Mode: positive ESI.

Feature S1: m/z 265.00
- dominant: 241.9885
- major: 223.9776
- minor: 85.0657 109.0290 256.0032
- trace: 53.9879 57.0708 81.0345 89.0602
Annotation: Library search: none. Formula: undetermined. Small ions: 109.0290 C6H5O2+, 57.0708 C4H9+. Retention 197 s.

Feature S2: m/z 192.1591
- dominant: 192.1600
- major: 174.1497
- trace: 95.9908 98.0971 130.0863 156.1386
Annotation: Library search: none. Formula: undetermined. Small ions: 174.1497 C9H20NO2+. Retention 204 s.

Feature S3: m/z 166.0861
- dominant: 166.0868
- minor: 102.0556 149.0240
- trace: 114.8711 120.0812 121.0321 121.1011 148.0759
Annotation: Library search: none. Formula: undetermined. Small ions: 120.0812 C8H10N+, 102.0556 C4H8NO2+. Often a marker: 120.0812 (phenylalanine immonium); isomers are possible. Retention 241 s.

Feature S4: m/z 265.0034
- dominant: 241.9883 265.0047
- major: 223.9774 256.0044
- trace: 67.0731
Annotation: Probably not a sample metabolite as such: iron adduct ion, FeC10H11NO4+. Retention 278 s.

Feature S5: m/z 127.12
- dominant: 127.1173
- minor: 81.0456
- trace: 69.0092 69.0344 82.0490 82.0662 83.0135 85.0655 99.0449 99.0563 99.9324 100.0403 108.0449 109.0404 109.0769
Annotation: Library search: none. Formula: undetermined. Retention 308 s.

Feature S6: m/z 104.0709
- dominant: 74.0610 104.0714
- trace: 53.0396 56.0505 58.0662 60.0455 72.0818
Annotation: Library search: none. Formula: undetermined. Small ions: 74.0610 C3H8NO+, 72.0818 C4H10N+. Retention 339 s.

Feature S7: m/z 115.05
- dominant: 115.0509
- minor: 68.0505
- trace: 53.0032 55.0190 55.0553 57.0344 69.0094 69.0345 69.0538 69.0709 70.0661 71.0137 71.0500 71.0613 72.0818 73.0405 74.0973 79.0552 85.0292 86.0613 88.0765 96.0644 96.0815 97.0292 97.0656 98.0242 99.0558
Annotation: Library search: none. Formula: undetermined. Small ions: 85.0292 C4H5O2+, 71.0613 C3H7N2+, 71.0137 C3H3O2+. Retention 379 s.

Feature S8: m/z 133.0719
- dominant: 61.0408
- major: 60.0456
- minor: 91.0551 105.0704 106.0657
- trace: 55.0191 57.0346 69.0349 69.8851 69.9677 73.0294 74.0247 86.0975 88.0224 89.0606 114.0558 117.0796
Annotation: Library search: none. Formula: undetermined. Retention 401 s.

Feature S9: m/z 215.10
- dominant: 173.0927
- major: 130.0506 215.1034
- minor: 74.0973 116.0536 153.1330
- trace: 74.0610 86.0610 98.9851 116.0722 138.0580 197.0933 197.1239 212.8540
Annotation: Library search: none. Formula: undetermined. Small ions: 173.0927 C7H13N2O3+, 74.0973 C4H12N+. Retention 447 s.

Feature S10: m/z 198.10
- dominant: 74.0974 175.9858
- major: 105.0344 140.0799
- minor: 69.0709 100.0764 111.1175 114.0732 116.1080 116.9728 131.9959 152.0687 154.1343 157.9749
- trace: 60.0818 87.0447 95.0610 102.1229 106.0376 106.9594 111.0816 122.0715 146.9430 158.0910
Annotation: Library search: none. Formula: undetermined. Small ions: 116.1080 C6H14NO+, 95.0610 C5H7N2+, 74.0974 C4H12N+, 69.0709 C5H9+. Retention 450 s.

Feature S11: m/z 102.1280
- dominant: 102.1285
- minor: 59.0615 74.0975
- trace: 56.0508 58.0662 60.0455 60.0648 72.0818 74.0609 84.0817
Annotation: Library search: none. Formula: undetermined. Retention 460 s.

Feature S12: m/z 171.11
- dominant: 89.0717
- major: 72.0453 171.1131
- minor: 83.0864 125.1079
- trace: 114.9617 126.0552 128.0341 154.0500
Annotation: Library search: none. Formula: undetermined. Small ions: 89.0717 C3H9N2O+. Retention 476 s.

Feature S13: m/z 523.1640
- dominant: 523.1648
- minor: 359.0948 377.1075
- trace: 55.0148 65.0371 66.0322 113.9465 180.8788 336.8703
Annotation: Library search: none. Formula: undetermined. Retention 478 s.

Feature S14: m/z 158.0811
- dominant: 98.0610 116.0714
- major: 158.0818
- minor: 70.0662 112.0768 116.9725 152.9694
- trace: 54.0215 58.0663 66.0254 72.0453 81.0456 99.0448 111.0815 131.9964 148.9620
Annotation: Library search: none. Formula: undetermined. Small ions: 116.0714 C5H10NO2+, 112.0768 C6H10NO+, 111.0815 C7H11O+, 98.0610 C5H8NO+. Retention 483 s.

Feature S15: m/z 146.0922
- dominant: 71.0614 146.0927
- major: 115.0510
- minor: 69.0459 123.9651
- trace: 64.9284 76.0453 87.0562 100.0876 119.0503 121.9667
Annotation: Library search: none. Formula: undetermined. Small ions: 115.0510 C4H7N2O2+, 87.0562 C3H7N2O+. Retention 489 s.

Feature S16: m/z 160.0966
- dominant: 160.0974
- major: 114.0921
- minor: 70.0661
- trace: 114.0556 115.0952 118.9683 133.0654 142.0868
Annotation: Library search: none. Formula: undetermined. Small ions: 142.0868 C7H12NO2+, 114.0921 C6H12NO+, 114.0556 C5H8NO2+. Retention 493 s.

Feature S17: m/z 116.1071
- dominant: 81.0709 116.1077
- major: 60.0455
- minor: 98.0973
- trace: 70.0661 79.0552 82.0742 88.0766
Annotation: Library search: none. Formula: undetermined. Small ions: 98.0973 C6H12N+, 88.0766 C4H10NO+. Retention 495 s.

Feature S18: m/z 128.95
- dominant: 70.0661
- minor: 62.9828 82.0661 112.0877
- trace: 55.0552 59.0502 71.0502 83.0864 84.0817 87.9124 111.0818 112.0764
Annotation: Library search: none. Formula: undetermined. Retention 517 s.

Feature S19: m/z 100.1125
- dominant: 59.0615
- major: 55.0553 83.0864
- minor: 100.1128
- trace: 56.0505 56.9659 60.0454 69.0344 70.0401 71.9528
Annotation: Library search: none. Formula: undetermined. Small ions: 83.0864 C6H11+. Retention 574 s.

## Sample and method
Organism or sample type: Rhodospirillales_bacterium
Instrument: Q Exactive
Preparation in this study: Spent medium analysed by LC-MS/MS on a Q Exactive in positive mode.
Material: spent medium
Method: Q Exactive, positive mode, LC-MS/MS
Treatment: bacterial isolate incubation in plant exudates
Strain: URHD0017
Data set: Avena isolates exudates uptake
Keywords: Avena, isolates, exudates, uptake
